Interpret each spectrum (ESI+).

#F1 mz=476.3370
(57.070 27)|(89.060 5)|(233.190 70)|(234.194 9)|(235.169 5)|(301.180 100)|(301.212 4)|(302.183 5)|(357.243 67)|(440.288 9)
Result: Ion formula probably C28H46NO5+. A better scan would help confirm this. Confidence 0.75. Retention time: 298 s.
Assigned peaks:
  57.070 C4H9+
  233.190 C16H25O+
  235.169 C15H23O2+
  301.180 C19H25O3+ (loss of C9H21NO2)
  357.243 C23H33O3+ (loss of C5H13NO2)

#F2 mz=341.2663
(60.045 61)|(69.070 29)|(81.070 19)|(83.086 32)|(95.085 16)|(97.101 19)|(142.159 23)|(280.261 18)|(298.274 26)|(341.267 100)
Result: The ion is C18H38NaO4+. Another ion of the same compound would help confirm this. Confidence 0.96. Retention time: 298 s.
Assigned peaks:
  69.070 C5H9+
  81.070 C6H9+
  83.086 C6H11+
  95.085 C7H11+
  97.101 C7H13+
  341.267 C18H38NaO4+ precursor

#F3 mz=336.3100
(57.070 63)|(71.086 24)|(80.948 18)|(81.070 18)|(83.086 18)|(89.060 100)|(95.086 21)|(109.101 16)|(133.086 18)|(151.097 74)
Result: Likely Triethylene Glycol Monododecyl Ether, CCCCCCCCCCCCOCCOCCOCCO or a close isomer (C18H38O4, [M+NH4]+). Likely class: Organooxygen compounds. Confidence 0.75. Retention time: 298 s.
Candidates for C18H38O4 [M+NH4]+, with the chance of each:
  Triethylene Glycol Monododecyl Ether, CCCCCCCCCCCCOCCOCCOCCO (0.75)
  2-[2-[2-(10-methylundecoxy)ethoxy]ethoxy]ethanol, CC(C)CCCCCCCCCOCCOCCOCCO (0.03)
  none of these (0.22)
Assigned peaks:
  57.070 C4H9+
  71.086 C5H11+
  81.070 C6H9+
  83.086 C6H11+
  95.086 C7H11+
  109.101 C8H13+
  151.097 C6H15O4+ (loss of C12H27N)

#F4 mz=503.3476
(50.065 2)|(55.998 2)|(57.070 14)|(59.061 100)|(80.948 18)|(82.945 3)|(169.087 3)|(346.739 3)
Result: Ion formula probably C29H47N2O5+. Another ion of the same compound would help confirm this. Confidence 0.62. Retention time: 299 s.
Assigned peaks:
  57.070 C4H9+
  59.061 C2H7N2+

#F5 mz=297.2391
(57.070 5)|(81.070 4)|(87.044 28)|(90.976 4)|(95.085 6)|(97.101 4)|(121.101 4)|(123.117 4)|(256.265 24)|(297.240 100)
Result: Likely formula C16H34O3 ([M+Na]+, ion C16H34NaO3+). Likely class: Organooxygen compounds. Another ion of the same compound would help confirm this. Confidence 0.87. Retention time: 299 s.
Assigned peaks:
  57.070 C4H9+
  81.070 C6H9+
  87.044 C4H7O2+
  95.085 C7H11+
  97.101 C7H13+
  121.101 C9H13+ (loss of C7H21NaO3)
  123.117 C9H15+ (loss of C7H19NaO3)
  297.240 C16H34NaO3+ precursor

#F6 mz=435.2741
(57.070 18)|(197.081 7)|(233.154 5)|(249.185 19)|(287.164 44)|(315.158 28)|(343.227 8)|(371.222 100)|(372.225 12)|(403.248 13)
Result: Likely formula C25H38O6 ([M+H]+, ion C25H39O6+). Confidence 0.89. Retention time: 300 s.
Assigned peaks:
  57.070 C4H9+
  197.081 C10H13O4+
  233.154 C15H21O2+
  249.185 C16H25O2+ (loss of C9H14O4)
  287.164 C18H23O3+ (loss of C7H16O3)
  343.227 C22H31O3+ (loss of C3H8O3)
  371.222 C23H31O4+ (loss of C2H8O2)
  403.248 C24H35O5+ (loss of CH4O)

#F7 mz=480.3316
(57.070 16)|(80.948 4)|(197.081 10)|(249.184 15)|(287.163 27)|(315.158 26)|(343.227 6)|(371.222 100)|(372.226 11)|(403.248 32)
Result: The ion is C27H46NO6+. A better scan would help confirm this. Some main peaks are unassigned, so the spectrum may be mixed. Retention time: 300 s.

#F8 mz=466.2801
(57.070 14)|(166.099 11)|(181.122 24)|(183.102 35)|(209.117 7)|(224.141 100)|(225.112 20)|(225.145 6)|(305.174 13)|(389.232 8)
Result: Likely formula C25H36O7 ([M+NH4]+, ion C25H40NO7+). Confidence 0.78. Retention time: 301 s.
Assigned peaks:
  57.070 C4H9+
  166.099 C10H14O2+•
  181.122 C11H17O2+
  183.102 C10H15O3+
  209.117 C12H17O3+
  224.141 C13H20O3+•
  225.112 C12H17O4+
  305.174 C18H25O4+ (loss of C7H15NO3)
  389.232 C23H33O5+ (loss of C2H7NO2)

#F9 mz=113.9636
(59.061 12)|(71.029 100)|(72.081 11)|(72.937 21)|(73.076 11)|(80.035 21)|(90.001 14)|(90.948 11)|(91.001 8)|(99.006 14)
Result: Unknown. Retention time: 301 s.

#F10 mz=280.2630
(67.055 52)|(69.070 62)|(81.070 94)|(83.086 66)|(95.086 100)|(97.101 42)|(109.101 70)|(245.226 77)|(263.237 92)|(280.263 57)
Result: A weak lead: FA 18:2 amide, C18H33NO, [M+H]+. Confidence 0.66. Retention time: 302 s.
Assigned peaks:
  67.055 C5H7+
  69.070 C5H9+
  81.070 C6H9+ (loss of C12H25NO)
  83.086 C6H11+ (loss of C12H23NO)
  95.086 C7H11+ (loss of C11H23NO)
  97.101 C7H13+ (loss of C11H21NO)
  109.101 C8H13+ (loss of C10H21NO)
  245.226 C18H29+ (loss of H2O + NH3)
  263.237 C18H31O+ (loss of NH3)
  280.263 C18H34NO+ precursor

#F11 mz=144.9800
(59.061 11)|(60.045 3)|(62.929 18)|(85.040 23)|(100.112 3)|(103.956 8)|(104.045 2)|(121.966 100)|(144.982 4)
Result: Likely inorganic or metal-containing ion. A better scan would help confirm this. Confidence 0.78. Retention time: 303 s.

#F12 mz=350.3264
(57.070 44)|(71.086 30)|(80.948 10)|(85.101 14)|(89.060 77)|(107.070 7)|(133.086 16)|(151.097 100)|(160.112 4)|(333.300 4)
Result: [M+NH4]+ of C19H40O4; a weak lead is 2-[2-(2-tridecoxyethoxy)ethoxy]ethanol, CCCCCCCCCCCCCOCCOCCOCCO or something close to it. Likely class: Organooxygen compounds. Confidence 0.58. Retention time: 304 s.
Candidates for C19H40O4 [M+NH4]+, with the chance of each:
  2-[2-(2-tridecoxyethoxy)ethoxy]ethanol, CCCCCCCCCCCCCOCCOCCOCCO (0.58)
  2-[2-[2-(11-methyldodecoxy)ethoxy]ethoxy]ethanol, CC(C)CCCCCCCCCCOCCOCCOCCO (0.07)
  none of these (0.35)
Assigned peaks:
  57.070 C4H9+
  71.086 C5H11+
  85.101 C6H13+
  107.070 C4H11O3+
  151.097 C6H15O4+ (loss of C13H29N)

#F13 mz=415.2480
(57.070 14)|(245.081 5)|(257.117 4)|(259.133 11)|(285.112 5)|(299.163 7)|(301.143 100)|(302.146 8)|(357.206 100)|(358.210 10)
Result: Ion formula probably C25H35O5+. Confidence 0.52. Retention time: 304 s.
Assigned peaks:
  57.070 C4H9+
  245.081 C14H13O4+ (loss of C11H22O)
  257.117 C16H17O3+ (loss of C9H18O2)
  259.133 C16H19O3+ (loss of C9H16O2)
  285.112 C17H17O4+ (loss of C8H18O)
  299.163 C19H23O3+ (loss of C6H12O2)
  301.143 C18H21O4+ (loss of C7H14O)
  357.206 C22H29O4+ (loss of C3H6O)

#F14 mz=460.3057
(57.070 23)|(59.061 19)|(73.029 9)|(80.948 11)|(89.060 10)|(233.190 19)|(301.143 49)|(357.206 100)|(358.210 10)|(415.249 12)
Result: Likely formula C27H38O5 ([M+NH4]+, ion C27H42NO5+). Confidence 0.84. Retention time: 304 s.
Assigned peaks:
  57.070 C4H9+
  73.029 C3H5O2+
  233.190 C16H25O+
  301.143 C18H21O4+ (loss of C9H21NO)
  357.206 C22H29O4+ (loss of C5H13NO)
  415.249 C25H35O5+ (loss of C2H7N)

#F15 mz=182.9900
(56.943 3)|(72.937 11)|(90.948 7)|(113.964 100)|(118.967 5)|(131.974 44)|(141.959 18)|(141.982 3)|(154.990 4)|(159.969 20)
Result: Likely inorganic or metal-containing ion. Confidence 0.80. Retention time: 304 s.

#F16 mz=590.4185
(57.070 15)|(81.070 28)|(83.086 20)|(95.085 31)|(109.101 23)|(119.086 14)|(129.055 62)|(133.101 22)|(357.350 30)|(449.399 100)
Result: Ion formula probably C31H61NO7P+. Likely class: Glycerophospholipids. Confidence 0.90. Retention time: 305 s.
Assigned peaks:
  57.070 C4H9+
  81.070 C6H9+
  83.086 C6H11+
  95.085 C7H11+
  109.101 C8H13+
  119.086 C9H11+
  129.055 C6H9O3+
  133.101 C10H13+
  357.350 C26H45+
  449.399 C29H53O3+ (loss of C2H8NO4P)

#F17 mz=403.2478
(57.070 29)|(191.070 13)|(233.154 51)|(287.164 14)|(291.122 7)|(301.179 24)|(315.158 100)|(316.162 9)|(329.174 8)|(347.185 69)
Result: Likely formula C24H34O5 ([M+H]+, ion C24H35O5+). Likely class: Benzene and substituted derivatives. Confidence 0.86. Retention time: 306 s.
Assigned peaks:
  57.070 C4H9+
  191.070 C11H11O3+
  233.154 C15H21O2+ (loss of C9H14O3)
  287.164 C18H23O3+ (loss of C6H12O2)
  291.122 C16H19O5+ (loss of C8H16)
  301.179 C19H25O3+ (loss of C5H10O2)
  315.158 C19H23O4+ (loss of C5H12O)
  329.174 C20H25O4+ (loss of C4H10O)
  347.185 C20H27O5+ (loss of C4H8)

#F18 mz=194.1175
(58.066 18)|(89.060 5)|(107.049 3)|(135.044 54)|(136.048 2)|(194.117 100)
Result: Likely formula C11H16NO2 ([M]+, ion C11H16NO2+). Confidence 0.88. Retention time: 306 s.
Candidates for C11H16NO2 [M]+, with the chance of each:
  (4-carboxyphenyl)methyl-trimethylazanium, C[N+](C)(C)Cc1ccc(C(=O)O)cc1 (0.57)
  (3-carboxyphenyl)methyl-trimethylazanium, C[N+](C)(C)Cc1cccc(C(=O)O)c1 (0.06)
  none of these (0.37)
Assigned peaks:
  58.066 C3H8N+ (loss of C8H8O2)
  107.049 C7H7O+ (loss of C4H9NO)
  135.044 C8H7O2+ (loss of C3H9N)
  194.117 C11H16NO2+ precursor

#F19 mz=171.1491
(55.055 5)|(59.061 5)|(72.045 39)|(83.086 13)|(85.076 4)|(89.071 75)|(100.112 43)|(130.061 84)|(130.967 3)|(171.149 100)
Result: Likely formula C9H18N2O ([M+H]+, ion C9H19N2O+). Confidence 0.92. Retention time: 309 s.
Assigned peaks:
  55.055 C4H7+ (loss of C5H12N2O)
  59.061 C2H7N2+ (loss of C7H12O)
  72.045 C3H6NO+ (loss of C6H13N)
  83.086 C6H11+ (loss of C3H8N2O)
  85.076 C4H9N2+ (loss of C5H10O)
  89.071 C3H9N2O+ (loss of C6H10)
  100.112 C6H14N+ (loss of C3H5NO)
  171.149 C9H19N2O+ precursor

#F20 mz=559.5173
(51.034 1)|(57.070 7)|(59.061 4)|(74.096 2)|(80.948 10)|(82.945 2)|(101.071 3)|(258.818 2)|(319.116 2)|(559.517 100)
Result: Likely inorganic or metal-containing ion. A better scan would help confirm this. Confidence 0.78. Retention time: 309 s.

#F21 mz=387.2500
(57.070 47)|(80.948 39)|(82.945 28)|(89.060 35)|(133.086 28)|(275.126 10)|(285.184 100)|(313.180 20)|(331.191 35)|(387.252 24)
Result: Small ions: 133.086 C6H13O3+, 89.060 C4H9O2+, 57.070 C4H9+. Commonly read as 133.086 (polyethylene glycol unit), 89.060 (polyethylene glycol unit), though other structures fit. Retention time: 309 s.

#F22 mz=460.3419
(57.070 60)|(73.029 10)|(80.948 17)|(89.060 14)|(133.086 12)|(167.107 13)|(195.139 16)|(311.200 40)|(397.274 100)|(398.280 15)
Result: Likely formula C28H42O4 ([M+NH4]+, ion C28H46NO4+). Confidence 0.83. Retention time: 311 s.
Assigned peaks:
  57.070 C4H9+
  73.029 C3H5O2+
  167.107 C10H15O2+
  195.139 C12H19O2+
  397.274 C26H37O3+ (loss of C2H9NO)

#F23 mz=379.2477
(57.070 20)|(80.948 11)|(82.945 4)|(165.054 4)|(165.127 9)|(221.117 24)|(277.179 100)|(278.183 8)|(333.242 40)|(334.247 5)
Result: Likely formula C22H34O5 ([M+H]+, ion C22H35O5+). Confidence 0.83. Retention time: 312 s.
Assigned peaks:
  57.070 C4H9+
  165.054 C9H9O3+
  165.127 C11H17O+
  221.117 C13H17O3+ (loss of C9H18O2)
  277.179 C17H25O3+ (loss of C5H10O2)
  333.242 C21H33O3+ (loss of CH2O2)

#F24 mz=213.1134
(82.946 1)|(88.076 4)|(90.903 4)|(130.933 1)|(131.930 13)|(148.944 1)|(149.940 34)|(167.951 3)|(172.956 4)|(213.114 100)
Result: Likely inorganic or metal-containing ion. Confidence 0.80. Retention time: 313 s.

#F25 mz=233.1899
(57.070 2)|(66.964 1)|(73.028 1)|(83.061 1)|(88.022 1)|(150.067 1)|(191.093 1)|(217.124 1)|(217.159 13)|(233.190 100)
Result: Ion formula probably C16H25O+. Confidence 0.73. Retention time: 313 s.
Assigned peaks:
  57.070 C4H9+ (loss of C12H16O)
  217.159 C15H21O+ (loss of CH4)
  233.190 C16H25O+ precursor

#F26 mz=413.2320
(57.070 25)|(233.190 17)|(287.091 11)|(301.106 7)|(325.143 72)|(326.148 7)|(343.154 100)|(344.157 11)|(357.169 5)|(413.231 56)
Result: Likely formula C25H32O5 ([M+H]+, ion C25H33O5+). Confidence 0.76. Retention time: 313 s.
Assigned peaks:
  57.070 C4H9+
  233.190 C16H25O+ (loss of C9H8O4)
  287.091 C16H15O5+ (loss of C9H18)
  301.106 C17H17O5+ (loss of C8H16)
  325.143 C20H21O4+ (loss of C5H12O)
  343.154 C20H23O5+ (loss of C5H10)
  357.169 C21H25O5+ (loss of C4H8)
  413.231 C25H33O5+ precursor

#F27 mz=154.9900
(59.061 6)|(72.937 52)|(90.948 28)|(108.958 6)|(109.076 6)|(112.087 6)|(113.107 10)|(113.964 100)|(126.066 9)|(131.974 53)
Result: Likely inorganic or metal-containing ion. Confidence 0.80. Retention time: 314 s.

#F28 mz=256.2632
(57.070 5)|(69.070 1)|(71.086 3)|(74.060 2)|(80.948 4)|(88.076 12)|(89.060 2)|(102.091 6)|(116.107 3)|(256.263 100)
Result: Likely Palmitamide, CCCCCCCCCCCCCCCC(N)=O or a close isomer (C16H33NO, [M+H]+). Likely class: Fatty Acyls. Confidence 0.86. Retention time: 314 s.
Candidates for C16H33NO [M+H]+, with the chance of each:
  Palmitamide, CCCCCCCCCCCCCCCC(N)=O (0.86)
  none of these (0.14)
Assigned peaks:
  57.070 C4H9+ (loss of C12H25NO)
  69.070 C5H9+ (loss of C11H25NO)
  71.086 C5H11+ (loss of C11H23NO)
  74.060 C3H8NO+ (loss of C13H26)
  88.076 C4H10NO+ (loss of C12H24)
  102.091 C5H12NO+ (loss of C11H22)
  116.107 C6H14NO+ (loss of C10H20)
  256.263 C16H34NO+ precursor

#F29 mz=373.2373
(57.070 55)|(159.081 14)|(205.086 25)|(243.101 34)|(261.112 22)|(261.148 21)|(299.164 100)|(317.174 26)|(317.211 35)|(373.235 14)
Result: Likely formula C23H32O4 ([M+H]+, ion C23H33O4+). Confidence 0.85. Retention time: 316 s.
Assigned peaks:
  57.070 C4H9+
  159.081 C11H11O+
  205.086 C12H13O3+ (loss of C11H20O)
  243.101 C15H15O3+ (loss of C8H18O)
  261.112 C15H17O4+ (loss of C8H16)
  261.148 C16H21O3+ (loss of C7H12O)
  299.164 C19H23O3+ (loss of C4H10O)
  317.174 C19H25O4+ (loss of C4H8)
  317.211 C20H29O3+ (loss of C3H4O)
  373.235 C23H33O4+ precursor

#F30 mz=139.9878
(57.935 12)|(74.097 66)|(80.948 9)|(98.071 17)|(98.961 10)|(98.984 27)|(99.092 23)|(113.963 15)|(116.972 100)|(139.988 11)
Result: Likely inorganic or metal-containing ion. A better scan would help confirm this. Confidence 0.78. Retention time: 317 s.

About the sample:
Source given for the study: environmental samples
Instrument: Q Exactive
Preparation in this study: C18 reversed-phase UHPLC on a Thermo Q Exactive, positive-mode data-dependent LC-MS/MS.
Run details: method: C18 reversed-phase UHPLC, Q Exactive, positive mode
Project: EMP 500 Metabolomics
